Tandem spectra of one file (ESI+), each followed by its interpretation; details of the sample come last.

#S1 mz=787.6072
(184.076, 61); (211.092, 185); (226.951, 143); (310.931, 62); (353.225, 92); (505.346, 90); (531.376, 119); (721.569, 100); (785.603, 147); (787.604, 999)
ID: Ion formula probably C44H85NO8P+. What was isolated is the M+1 isotope of that ion. tR 635 s.

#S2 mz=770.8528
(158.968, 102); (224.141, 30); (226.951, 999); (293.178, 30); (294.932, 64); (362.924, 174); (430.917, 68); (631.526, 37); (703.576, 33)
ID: Probably not a sample metabolite as such: salt cluster ion, C11H7O18F6Na10+. A better scan would help confirm this. tR 645 s.

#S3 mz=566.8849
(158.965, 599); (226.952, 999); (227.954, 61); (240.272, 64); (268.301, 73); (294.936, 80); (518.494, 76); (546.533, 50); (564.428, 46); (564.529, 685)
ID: Probably not a sample metabolite as such: salt cluster ion, C8O8F12Na5+. A better scan would help confirm this. tR 662 s.

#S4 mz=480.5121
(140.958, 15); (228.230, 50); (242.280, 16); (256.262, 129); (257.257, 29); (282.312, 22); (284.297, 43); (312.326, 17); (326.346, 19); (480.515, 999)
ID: [M+H]+ of C32H65NO; a weak lead is N-hexadecylhexadecanamide, CCCCCCCCCCCCCCCCNC(=O)CCCCCCCCCCCCCCC or something close to it. tR 643 s.
Structure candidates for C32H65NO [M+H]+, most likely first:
- N-hexadecylhexadecanamide, CCCCCCCCCCCCCCCCNC(=O)CCCCCCCCCCCCCCC, p=0.39
- N-octadecyltetradecanamide, CCCCCCCCCCCCCCCCCCNC(=O)CCCCCCCCCCCCC, p=0.11
- N-tetradecyloctadecanamide, CCCCCCCCCCCCCCCCCC(=O)NCCCCCCCCCCCCCC, p=0.08
- none of these, p=0.42
Annotated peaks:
- 228.230 C14H30NO+
- 256.262 C16H34NO+
- 282.312 C19H40N+
- 284.297 C18H38NO+
- 312.326 C20H42NO+
- 480.515 C32H66NO+ precursor

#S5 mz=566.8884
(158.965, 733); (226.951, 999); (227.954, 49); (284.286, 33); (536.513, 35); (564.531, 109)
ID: Reads as inorganic or metal-containing ion. tR 671 s.

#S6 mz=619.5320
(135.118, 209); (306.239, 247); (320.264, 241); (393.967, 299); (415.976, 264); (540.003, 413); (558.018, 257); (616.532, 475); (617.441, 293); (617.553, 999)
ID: Ion formula probably C39H71O5+. Another ion of the same compound would help confirm this. Much of the strong signal is not assigned to this ion. tR 650 s.

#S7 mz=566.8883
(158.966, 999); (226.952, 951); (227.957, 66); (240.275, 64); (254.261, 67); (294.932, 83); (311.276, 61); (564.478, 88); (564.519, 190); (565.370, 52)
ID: Probably not a sample metabolite as such: salt cluster ion, C8O8F12Na5+. tR 632 s.

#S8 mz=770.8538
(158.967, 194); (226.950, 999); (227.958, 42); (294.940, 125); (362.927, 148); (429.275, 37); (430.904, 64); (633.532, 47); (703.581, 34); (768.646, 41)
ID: Probably not a sample metabolite as such: salt cluster ion, C11H7O18F6Na10+. tR 644 s.

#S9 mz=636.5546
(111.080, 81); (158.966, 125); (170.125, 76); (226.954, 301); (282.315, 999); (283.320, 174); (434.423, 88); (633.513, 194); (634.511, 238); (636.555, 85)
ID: Ion formula probably C39H74NO5+. tR 618 s.

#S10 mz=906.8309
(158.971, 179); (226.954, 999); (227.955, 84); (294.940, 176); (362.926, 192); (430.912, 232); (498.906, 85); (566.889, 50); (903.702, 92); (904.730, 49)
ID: Probably not a sample metabolite as such: salt cluster ion, C13H13O26Na14+. A better scan would help confirm this. tR 667 s.

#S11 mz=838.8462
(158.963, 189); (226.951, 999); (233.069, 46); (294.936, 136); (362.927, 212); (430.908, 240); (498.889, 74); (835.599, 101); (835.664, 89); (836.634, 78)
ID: Probably not a sample metabolite as such: salt cluster ion, C12H8O20F6Na11+. tR 644 s.

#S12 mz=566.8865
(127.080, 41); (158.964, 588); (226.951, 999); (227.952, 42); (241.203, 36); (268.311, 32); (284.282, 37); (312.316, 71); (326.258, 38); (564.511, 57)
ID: Reads as inorganic or metal-containing ion. tR 634 s.

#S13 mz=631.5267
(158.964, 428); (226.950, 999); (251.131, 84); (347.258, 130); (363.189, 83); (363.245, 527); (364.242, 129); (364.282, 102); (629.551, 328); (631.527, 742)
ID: Reads as inorganic or metal-containing ion. A better scan would help confirm this. tR 637 s.

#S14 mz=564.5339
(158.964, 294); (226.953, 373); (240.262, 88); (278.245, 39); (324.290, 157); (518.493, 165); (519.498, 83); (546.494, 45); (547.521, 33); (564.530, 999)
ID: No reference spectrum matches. Formula: undetermined. Losses from the precursor: C2H6O to 518.493. tR 654 s.

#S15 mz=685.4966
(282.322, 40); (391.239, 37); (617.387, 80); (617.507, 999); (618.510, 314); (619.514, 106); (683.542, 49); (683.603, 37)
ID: Reads as siloxane background ion. A better scan would help confirm this. tR 622 s.

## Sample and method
Source given for the study: animalia
MS platform: maXis
Preparation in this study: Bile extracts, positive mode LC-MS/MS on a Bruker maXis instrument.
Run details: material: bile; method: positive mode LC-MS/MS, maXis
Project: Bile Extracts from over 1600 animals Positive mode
